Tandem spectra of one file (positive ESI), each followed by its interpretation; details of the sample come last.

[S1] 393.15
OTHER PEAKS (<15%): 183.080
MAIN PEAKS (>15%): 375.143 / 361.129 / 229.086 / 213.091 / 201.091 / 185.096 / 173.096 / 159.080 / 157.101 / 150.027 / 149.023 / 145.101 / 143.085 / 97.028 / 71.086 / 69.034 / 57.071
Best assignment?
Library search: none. Formula: undetermined. By mass alone: 149.023 C8H5O3+, 145.101 C11H13+, 143.085 C11H11+, 97.028 C5H5O2+, 69.034 C4H5O+. Possible markers: 149.023 (phthalate). Retention time: 209 s.

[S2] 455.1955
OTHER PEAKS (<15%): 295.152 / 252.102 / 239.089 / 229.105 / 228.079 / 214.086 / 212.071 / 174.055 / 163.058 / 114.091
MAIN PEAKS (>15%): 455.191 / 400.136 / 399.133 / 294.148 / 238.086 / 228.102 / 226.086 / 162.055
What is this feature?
The ion at 228.102 would be the monomer if this is a proton-bound dimer. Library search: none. Formula: undetermined. By mass alone: 114.091 C6H12NO+. Retention time: 211 s.

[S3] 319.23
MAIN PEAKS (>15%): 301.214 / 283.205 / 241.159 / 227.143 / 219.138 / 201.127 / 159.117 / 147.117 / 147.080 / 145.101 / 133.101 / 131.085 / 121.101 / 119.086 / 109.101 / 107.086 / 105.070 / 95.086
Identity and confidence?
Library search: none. Formula: undetermined. By mass alone: 119.086 C9H11+, 109.101 C8H13+, 107.086 C8H11+, 105.070 C8H9+, 95.086 C7H11+. Retention time: 211 s.

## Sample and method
Sample origin: Euphorbiaceae
Acquired on: Q-Exactive Plus
Preparation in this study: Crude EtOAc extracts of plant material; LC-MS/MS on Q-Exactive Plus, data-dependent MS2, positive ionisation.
Study design: Crude ethyl acetate extracts of many endemic New Caledonian Euphorbiaceae plant specimens were profiled by untargeted LC-MS/MS for biodiversity and natural product discovery. Each run is a different specimen extract.
Method: Q-Exactive Plus, ddMS2, positive mode
Material: plant crude extract
Extract: ethyl acetate
Setting: New Caledonia
Title: New Caledonian Euphorbiaceae part2
MassIVE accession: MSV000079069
